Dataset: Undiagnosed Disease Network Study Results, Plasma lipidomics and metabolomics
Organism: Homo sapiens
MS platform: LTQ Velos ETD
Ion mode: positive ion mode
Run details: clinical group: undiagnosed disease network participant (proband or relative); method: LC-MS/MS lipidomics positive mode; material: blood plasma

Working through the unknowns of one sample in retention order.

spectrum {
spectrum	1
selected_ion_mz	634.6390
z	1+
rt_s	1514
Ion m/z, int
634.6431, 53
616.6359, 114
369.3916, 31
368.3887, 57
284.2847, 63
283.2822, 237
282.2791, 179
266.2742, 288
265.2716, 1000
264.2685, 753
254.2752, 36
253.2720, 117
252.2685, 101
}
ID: Best ion formula, uncertain: C42H82NO2+. The selected precursor is its M+2 isotope peak.

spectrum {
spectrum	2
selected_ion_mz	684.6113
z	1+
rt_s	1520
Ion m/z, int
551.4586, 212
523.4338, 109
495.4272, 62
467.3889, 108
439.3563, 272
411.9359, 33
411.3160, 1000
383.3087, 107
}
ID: Best ion formula, uncertain: C41H82NO6+. Some main peaks are unassigned, so the spectrum may be mixed.

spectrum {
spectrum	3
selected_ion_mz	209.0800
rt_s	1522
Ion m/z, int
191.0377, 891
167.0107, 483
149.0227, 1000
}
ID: Composition C11H13O4+; not identified further. Some main peaks are unassigned, so the spectrum may be mixed.

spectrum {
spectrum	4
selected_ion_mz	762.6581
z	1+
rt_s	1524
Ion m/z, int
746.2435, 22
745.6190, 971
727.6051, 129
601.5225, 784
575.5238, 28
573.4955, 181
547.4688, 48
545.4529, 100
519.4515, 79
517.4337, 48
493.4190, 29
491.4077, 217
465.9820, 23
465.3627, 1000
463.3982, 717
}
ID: Composition C47H88NO6+; not identified further.

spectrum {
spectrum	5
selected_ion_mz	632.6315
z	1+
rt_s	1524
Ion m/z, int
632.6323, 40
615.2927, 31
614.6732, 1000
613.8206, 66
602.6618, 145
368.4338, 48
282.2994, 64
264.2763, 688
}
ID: Best ion formula, uncertain: C42H82NO2+. This scan alone may not settle the call. Some main peaks are unassigned, so the spectrum may be mixed.

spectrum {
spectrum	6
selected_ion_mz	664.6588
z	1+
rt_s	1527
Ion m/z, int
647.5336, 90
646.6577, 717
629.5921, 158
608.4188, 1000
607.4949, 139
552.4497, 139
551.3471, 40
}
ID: Best ion formula, uncertain: C43H86NO3+. Some main peaks are unassigned, so the spectrum may be mixed.

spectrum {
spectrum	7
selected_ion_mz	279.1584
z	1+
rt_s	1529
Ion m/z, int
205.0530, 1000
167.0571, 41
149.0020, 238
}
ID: Composition C16H23O4+; not identified further. This scan alone may not settle the call. Some main peaks are unassigned, so the spectrum may be mixed.

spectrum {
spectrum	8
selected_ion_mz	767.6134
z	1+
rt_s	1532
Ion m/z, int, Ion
750.5516, 41, 
749.5615, 74, 
623.4607, 137, C38H64NaO5+
597.4468, 234, C36H62NaO5+
595.4329, 507, C36H60NaO5+
575.4953, 43, 
573.5546, 55, C37H74NaO2+
569.3797, 36, 
567.4077, 237, 
539.3723, 270, 
517.3282, 41, 
513.3752, 56, 
512.2770, 48, 
511.3344, 1000, 
490.2108, 49, 
489.3535, 793, C28H50NaO5+
488.4645, 37, 
487.3740, 441, C29H52NaO4+
485.3251, 236, 
467.3736, 99, C28H51O5+
465.3755, 41, 
301.2643, 42, 
}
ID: Composition C47H84NaO6+; not identified further. This scan alone may not settle the call.

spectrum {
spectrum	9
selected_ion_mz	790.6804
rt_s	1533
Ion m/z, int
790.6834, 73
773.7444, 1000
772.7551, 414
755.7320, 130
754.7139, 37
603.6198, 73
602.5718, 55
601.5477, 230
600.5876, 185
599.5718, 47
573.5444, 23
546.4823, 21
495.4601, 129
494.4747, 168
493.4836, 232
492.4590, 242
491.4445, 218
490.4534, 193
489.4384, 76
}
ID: Best ion formula, uncertain: C49H90NO6+. The selected precursor is its M+2 isotope peak.

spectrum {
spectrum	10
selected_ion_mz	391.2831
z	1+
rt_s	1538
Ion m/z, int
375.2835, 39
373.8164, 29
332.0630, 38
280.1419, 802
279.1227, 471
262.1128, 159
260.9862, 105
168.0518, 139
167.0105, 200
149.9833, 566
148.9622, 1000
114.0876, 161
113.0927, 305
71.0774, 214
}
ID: Composition C24H39O4+; not identified further. This scan alone may not settle the call. Some main peaks are unassigned, so the spectrum may be mixed.

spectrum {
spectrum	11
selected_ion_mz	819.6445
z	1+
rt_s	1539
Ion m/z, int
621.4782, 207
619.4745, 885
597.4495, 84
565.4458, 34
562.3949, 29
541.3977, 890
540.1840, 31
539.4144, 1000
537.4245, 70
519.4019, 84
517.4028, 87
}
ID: Composition C51H88NaO6+; not identified further. This scan alone may not settle the call.

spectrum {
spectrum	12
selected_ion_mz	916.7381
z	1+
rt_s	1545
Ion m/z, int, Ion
636.4669, 290, 
635.4634, 168, C41H63O5+
622.4894, 194, 
621.4868, 127, C41H65O4+
618.5167, 280, 
617.5126, 145, C39H69O5+
604.5378, 180, 
598.4908, 302, 
597.4863, 234, C39H65O4+
318.2116, 505, 
317.2083, 1000, 
147.1166, 144, C11H15+
135.1167, 171, C10H15+
133.1010, 170, C10H13+
131.0853, 169, C10H11+
121.1009, 218, C9H13+
119.0853, 173, C9H11+
109.1008, 170, C8H13+
107.0852, 136, C8H11+
95.0851, 283, C7H11+
93.0694, 177, C7H9+
91.0538, 164, C7H7+
}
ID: Best ion formula, uncertain: C59H98NO6+. Likely class: Glycerolipids.

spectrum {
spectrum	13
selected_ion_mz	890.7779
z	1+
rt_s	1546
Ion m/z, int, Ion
634.4504, 133, 
633.4488, 151, 
617.5130, 519, C39H69O5+
591.4980, 409, C37H67O5+
577.5182, 696, C37H69O4+
575.5031, 169, C37H67O4+
545.4548, 231, C35H61O4+
318.2125, 193, 
317.2083, 698, 
316.1964, 238, 
315.1925, 1000, 
289.1768, 249, 
279.2318, 220, C18H31O2+
147.1166, 215, C11H15+
135.1167, 199, C10H15+
133.1011, 157, C10H13+
123.1166, 145, C9H15+
121.1010, 235, C9H13+
119.0854, 138, C9H11+
109.1009, 209, C8H13+
107.0853, 139, C8H11+
95.0852, 344, C7H11+
}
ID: Best ion formula, uncertain: C55H104NO7+.

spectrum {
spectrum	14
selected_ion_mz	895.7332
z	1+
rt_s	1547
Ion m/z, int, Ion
895.7354, 1000, C55H100NaO7+ (precursor)
640.4995, 47, 
639.4957, 174, C39H68NaO5+
617.5137, 11, C39H69O5+
616.5013, 8, 
615.4960, 31, 
614.4835, 39, 
613.4800, 131, 
599.5013, 10, 
597.4842, 7, 
591.4976, 10, C37H67O5+
578.5225, 6, 
577.5187, 20, C37H69O4+
575.5030, 5, 
322.2430, 6, 
321.2396, 48, C18H34NaO3+
320.2280, 22, 
319.2243, 182, C18H32NaO3+
293.2088, 24, C16H30NaO3+
}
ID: Best ion formula, uncertain: C55H100NaO7+.

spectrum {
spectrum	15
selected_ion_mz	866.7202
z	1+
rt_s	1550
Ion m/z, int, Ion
850.3314, 25, 
849.7204, 1000, C55H95NO5+•
831.7584, 72, 
599.5312, 89, 
597.5458, 177, C37H73O5+
595.5250, 112, 
573.5166, 30, 
571.5065, 226, C38H67O3+
569.5125, 210, C35H69O5+
567.5336, 21, 
}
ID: Best ion formula, uncertain: C55H96NO6+.
